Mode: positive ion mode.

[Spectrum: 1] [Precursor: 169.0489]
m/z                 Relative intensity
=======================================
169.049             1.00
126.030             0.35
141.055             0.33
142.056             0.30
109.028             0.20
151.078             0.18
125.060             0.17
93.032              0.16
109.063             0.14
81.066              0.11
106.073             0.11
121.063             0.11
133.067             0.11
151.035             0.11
Composition C8H9O4+; not identified further. This scan alone may not settle the call. Retention time: 126 s.

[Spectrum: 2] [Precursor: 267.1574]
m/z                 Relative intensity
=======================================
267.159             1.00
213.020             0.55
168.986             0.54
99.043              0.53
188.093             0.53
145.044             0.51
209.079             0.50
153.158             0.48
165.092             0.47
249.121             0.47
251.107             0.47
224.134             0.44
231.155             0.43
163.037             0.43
Ion formula probably C15H23O4+. This scan alone may not settle the call. Much of the strong signal is not assigned to this ion. Retention time: 103 s.

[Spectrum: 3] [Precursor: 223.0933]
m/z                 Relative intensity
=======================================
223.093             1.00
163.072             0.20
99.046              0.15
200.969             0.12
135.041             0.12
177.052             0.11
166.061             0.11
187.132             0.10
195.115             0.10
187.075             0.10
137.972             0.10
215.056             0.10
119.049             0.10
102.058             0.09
Ion formula probably C10H16NaO4+. This scan alone may not settle the call. Retention time: 118 s.

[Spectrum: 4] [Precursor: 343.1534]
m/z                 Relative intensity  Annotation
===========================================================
163.074             1.00                C10H11O2+
105.031             0.38
164.082             0.19                C10H12O2+•
327.195             0.16
211.074             0.14                C14H11O2+
341.144             0.11
105.046             0.09
183.099             0.08
133.082             0.08
172.078             0.08
341.184             0.08
282.083             0.08
323.044             0.08
106.034             0.07
Likely Di(propylene glycol) dibenzoate, CC(COCC(C)OC(=O)c1ccccc1)OC(=O)c1ccccc1 or a close isomer (C20H22O5, [M+H]+). (p = 0.74). Retention time: 119 s.
Candidates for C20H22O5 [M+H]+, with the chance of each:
- Di(propylene glycol) dibenzoate, CC(COCC(C)OC(=O)c1ccccc1)OC(=O)c1ccccc1, p=0.43
- 2-(2-benzoyloxypropoxy)propyl benzoate, CC(COC(=O)c1ccccc1)OCC(C)OC(=O)c1ccccc1, p=0.05
- 3-(3-benzoyloxypropoxy)propyl benzoate, O=C(OCCCOCCCOC(=O)c1ccccc1)c1ccccc1, p=0.05
- none of these, p=0.47

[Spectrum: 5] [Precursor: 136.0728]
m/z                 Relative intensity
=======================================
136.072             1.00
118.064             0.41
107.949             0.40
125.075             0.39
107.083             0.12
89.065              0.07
Ion formula probably C6H11NNaO+. This ion alone may not settle the call. Retention time: 88 s.

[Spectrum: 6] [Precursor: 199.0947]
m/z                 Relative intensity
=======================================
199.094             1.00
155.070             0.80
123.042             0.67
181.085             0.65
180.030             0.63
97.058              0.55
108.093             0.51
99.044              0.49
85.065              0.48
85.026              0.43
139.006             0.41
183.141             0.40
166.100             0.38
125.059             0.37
By mass alone: 155.070 C8H11O3+. Retention time: 105 s.

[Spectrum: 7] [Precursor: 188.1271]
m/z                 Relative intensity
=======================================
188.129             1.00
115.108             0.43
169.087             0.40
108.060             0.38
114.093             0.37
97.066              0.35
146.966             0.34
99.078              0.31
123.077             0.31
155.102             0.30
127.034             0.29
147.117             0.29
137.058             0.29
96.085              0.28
No annotation. Retention time: 112 s.

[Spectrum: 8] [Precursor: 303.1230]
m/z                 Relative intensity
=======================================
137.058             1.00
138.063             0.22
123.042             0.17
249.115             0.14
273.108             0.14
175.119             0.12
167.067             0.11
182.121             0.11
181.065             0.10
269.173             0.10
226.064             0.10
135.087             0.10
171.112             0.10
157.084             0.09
Composition C17H19O5+; not identified further. This scan alone may not settle the call. Much of the strong signal is not assigned to this ion. Retention time: 127 s.

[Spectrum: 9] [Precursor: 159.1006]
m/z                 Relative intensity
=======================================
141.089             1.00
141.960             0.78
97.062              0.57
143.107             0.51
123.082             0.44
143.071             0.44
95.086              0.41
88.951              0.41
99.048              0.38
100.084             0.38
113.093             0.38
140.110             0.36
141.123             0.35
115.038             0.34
Ion formula probably C8H15O3+. This scan alone may not settle the call. Much of the strong signal is not assigned to this ion. Retention time: 92 s.

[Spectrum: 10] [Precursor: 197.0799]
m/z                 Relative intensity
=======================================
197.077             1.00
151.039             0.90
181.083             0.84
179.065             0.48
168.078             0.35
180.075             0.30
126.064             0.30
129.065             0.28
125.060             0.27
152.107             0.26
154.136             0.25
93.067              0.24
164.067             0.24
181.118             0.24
By mass alone: 125.060 C7H9O2+. Retention time: 126 s.

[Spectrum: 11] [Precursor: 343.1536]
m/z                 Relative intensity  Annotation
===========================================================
163.075             1.00                C10H11O2+
105.033             0.32                C7H5O+
183.099             0.20
164.079             0.09
256.090             0.08
173.091             0.06
114.088             0.06
106.035             0.06
167.087             0.06
165.084             0.05
185.101             0.05
264.127             0.05
181.085             0.05                C10H13O3+
261.073             0.05
Tentatively Di(propylene glycol) dibenzoate, CC(COCC(C)OC(=O)c1ccccc1)OC(=O)c1ccccc1 (C20H22O5, [M+H]+). Class: Benzene and substituted derivatives. (p = 0.63). Retention time: 87 s.
Candidates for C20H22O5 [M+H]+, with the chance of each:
- Di(propylene glycol) dibenzoate, CC(COCC(C)OC(=O)c1ccccc1)OC(=O)c1ccccc1, p=0.63
- 2-(2-benzoyloxypropoxy)propyl benzoate, CC(COC(=O)c1ccccc1)OCC(C)OC(=O)c1ccccc1, p=0.08
- 3-(3-benzoyloxypropoxy)propyl benzoate, O=C(OCCCOCCCOC(=O)c1ccccc1)c1ccccc1, p=0.06
- none of these, p=0.23

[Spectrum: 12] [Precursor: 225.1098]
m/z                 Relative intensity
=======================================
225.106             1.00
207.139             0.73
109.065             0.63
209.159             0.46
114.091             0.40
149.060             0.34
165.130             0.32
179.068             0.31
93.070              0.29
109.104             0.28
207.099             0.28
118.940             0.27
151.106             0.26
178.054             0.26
Neutral losses: H2O to 207.099. By mass alone: 114.091 C6H12NO+. Retention time: 110 s.

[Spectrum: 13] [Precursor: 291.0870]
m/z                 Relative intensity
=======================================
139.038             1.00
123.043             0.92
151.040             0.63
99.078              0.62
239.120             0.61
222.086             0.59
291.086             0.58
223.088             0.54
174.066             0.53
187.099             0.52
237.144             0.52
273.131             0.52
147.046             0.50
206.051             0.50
C15H15O6+; most likely C15H14O6 as [M+H]+. No structure assigned. Much of the strong signal is not assigned to this ion. Retention time: 104 s.

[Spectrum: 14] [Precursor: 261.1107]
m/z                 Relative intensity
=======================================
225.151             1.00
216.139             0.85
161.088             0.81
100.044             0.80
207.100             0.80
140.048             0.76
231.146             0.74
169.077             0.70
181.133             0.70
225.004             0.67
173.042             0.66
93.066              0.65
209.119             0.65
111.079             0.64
Ion formula probably C13H18NaO4+. This ion alone may not settle the call. Much of the strong signal is not assigned to this ion. Retention time: 106 s.

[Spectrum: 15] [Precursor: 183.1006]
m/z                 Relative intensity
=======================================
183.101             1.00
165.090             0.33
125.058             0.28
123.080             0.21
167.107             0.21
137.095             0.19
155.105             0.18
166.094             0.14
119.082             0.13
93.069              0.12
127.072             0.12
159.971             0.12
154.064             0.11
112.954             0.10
Composition C10H15O3+; not identified further. This scan alone may not settle the call. Retention time: 118 s.

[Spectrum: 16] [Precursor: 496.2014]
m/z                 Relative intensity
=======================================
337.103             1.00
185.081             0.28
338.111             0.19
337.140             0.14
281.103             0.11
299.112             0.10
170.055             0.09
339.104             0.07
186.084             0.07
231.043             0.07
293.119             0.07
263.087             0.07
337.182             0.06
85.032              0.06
Ion formula probably C20H34NO13+. This scan alone may not settle the call. Retention time: 105 s.

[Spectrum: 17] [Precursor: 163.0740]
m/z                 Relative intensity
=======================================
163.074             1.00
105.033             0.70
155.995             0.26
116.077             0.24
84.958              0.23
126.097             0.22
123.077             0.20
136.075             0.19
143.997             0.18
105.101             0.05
No confident match or formula. Retention time: 89 s.

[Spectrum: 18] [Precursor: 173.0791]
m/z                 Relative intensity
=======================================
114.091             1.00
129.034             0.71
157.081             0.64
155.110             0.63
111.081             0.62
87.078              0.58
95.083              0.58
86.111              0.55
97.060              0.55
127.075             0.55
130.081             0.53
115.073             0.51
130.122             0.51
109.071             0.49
Neutral losses: C3H2O3 to 87.078. Retention time: 92 s.

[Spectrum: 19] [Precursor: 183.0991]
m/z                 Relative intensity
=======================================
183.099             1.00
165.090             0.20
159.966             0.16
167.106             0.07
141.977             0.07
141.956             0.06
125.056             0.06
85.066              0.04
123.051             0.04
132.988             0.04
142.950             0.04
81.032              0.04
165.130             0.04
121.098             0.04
Ion formula probably C6H11N6O+. This scan alone may not settle the call. Retention time: 85 s.

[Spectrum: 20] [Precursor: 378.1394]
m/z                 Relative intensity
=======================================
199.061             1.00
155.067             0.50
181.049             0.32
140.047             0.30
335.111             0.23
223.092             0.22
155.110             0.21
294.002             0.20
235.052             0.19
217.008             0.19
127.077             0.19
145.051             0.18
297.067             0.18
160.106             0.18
Ion formula probably C15H24NO10+. Much of the strong signal is not assigned to this ion. Retention time: 110 s.

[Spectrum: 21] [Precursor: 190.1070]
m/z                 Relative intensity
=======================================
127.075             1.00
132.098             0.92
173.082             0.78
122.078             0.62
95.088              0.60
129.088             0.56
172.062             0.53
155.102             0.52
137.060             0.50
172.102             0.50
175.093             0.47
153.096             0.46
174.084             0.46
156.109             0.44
Composition C8H16NO4+; not identified further. Much of the strong signal is not assigned to this ion. Retention time: 104 s.

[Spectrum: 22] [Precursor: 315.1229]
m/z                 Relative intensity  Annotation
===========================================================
149.059             1.00                C9H9O2+ (piece *CCOC(=O)c1ccccc1)
150.062             0.13
105.031             0.12
281.103             0.04
209.078             0.03
178.058             0.03
151.063             0.03
261.146             0.03
106.034             0.02
263.097             0.02
194.053             0.02
297.154             0.02
235.098             0.02
157.092             0.02
Likely Diethylene glycol dibenzoate, O=C(OCCOCCOC(=O)c1ccccc1)c1ccccc1 (C18H18O5, [M+H]+). This scan alone may not settle the call. (p = 0.81). Retention time: 121 s.
Candidates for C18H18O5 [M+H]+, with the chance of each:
- Diethylene glycol dibenzoate, O=C(OCCOCCOC(=O)c1ccccc1)c1ccccc1, p=0.81
- none of these, p=0.19

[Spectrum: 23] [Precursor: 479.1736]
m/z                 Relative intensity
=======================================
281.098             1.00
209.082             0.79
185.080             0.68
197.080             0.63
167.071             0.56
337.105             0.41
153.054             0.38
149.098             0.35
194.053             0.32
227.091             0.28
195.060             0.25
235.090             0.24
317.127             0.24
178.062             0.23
Ion formula probably C20H31O13+. Retention time: 128 s.

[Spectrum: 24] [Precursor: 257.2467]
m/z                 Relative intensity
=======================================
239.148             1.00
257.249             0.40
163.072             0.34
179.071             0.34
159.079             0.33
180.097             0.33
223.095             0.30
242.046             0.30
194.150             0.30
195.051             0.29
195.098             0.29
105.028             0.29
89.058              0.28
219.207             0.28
Ion formula probably C16H33O2+. This scan alone may not settle the call. Much of the strong signal is not assigned to this ion. Retention time: 93 s.

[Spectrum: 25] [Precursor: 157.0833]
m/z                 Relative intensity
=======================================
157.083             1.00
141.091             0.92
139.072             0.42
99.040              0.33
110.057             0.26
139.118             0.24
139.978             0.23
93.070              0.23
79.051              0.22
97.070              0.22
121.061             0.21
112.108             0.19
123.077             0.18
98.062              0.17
Ion formula probably C6H14NaO3+. This scan alone may not settle the call. Much of the strong signal is not assigned to this ion. Retention time: 86 s.

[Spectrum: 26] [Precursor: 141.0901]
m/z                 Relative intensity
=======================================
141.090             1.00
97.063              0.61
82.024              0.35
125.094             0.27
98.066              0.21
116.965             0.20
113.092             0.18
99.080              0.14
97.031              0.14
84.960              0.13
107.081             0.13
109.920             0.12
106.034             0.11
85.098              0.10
Composition C8H13O2+; not identified further. This scan alone may not settle the call. Much of the strong signal is not assigned to this ion. Retention time: 103 s.

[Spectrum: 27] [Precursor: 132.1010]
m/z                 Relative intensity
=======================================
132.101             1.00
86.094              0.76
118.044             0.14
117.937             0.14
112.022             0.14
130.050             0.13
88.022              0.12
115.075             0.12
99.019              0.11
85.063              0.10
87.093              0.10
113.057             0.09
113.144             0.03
Neutral losses: CH2O2 to 86.094. Retention time: 89 s.

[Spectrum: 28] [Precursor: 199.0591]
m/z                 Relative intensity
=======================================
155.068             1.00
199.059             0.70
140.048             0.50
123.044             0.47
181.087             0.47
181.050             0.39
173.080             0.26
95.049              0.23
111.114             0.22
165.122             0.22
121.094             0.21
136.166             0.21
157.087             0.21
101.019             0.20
Composition C9H11O5+; not identified further. This scan alone may not settle the call. Much of the strong signal is not assigned to this ion. Retention time: 110 s.

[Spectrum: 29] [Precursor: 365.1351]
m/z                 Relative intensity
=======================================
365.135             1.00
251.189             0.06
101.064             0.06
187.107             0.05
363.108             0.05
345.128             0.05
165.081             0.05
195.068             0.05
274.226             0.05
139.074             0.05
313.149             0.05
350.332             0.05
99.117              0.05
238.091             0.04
Ion formula probably C20H22NaO5+. This ion alone may not settle the call. Retention time: 100 s.

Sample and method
Sample origin: Homo sapiens
Acquired on: maXis
Preparation in this study: Swab samples analyzed by LC-MS on a C18 column in positive mode, maXis instrument.
Sample: material: skin swab, eye; method: C18 column, positive mode, maXis
Title: Surferbiome London
